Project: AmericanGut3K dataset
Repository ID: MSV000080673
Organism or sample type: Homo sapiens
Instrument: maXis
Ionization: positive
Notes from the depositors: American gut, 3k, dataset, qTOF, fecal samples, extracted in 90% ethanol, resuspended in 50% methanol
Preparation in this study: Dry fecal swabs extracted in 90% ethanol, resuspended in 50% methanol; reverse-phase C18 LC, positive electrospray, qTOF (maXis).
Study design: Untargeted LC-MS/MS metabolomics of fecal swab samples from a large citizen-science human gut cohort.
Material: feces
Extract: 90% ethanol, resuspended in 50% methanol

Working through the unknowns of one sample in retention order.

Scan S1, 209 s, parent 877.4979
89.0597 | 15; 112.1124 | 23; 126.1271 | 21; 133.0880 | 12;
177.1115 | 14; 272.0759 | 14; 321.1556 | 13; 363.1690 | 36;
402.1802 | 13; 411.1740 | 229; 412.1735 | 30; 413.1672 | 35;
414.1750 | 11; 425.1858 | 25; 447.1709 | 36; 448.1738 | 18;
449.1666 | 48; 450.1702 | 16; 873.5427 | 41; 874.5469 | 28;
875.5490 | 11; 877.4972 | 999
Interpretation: Tentative composition C38H78NaO20+. Another ion of the same compound would help confirm this.

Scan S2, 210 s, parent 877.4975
89.0598 | 29 "C4H9O2+"; 112.1122 | 19; 126.1273 | 36; 127.1322 | 16;
133.0856 | 14 "C6H13O3+"; 177.1144 | 20; 272.0672 | 13; 402.1890 | 13;
411.1717 | 261; 412.1795 | 43; 413.1718 | 43; 414.1667 | 18;
425.1888 | 62; 426.1928 | 18; 427.1828 | 19 "C17H31O12+"; 447.1683 | 48;
449.1652 | 65; 450.1651 | 23; 873.5518 | 32; 874.5500 | 37;
875.5417 | 11; 877.4988 | 999 "precursor"
Interpretation: Tentatively OCCOCCOCCOCCOCCOCCOCCOCCOCCOCCOCCOCCOCCOCCOCCOCCOCCOCCOCCO (C38H78O20, [M+Na]+). Another ion of the same compound would help confirm this. Confidence 0.53.

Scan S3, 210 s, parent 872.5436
87.0423 | 77; 89.0596 | 244 "C4H9O2+"; 112.1112 | 100; 126.1278 | 268;
127.1315 | 62; 133.0869 | 202 "C6H13O3+"; 177.1113 | 151; 363.1726 | 84;
365.1656 | 65; 389.2126 | 102 "C26H29O3+"; 411.1839 | 767 "C27H25NO3+•"; 412.1867 | 257;
413.1700 | 484 "C19H27NO9+•"; 414.1782 | 109 "C19H28NO9+"; 415.1755 | 57; 425.1819 | 64 "C21H29O9+";
447.1696 | 999 "C16H31O14+"; 448.1717 | 241; 449.1668 | 454 "C19H29O12+"; 465.1754 | 73 "C23H29O10+";
855.5250 | 89; 872.5430 | 518 "precursor"
Interpretation: Tentative composition C38H82NO20+. Confidence 0.86.
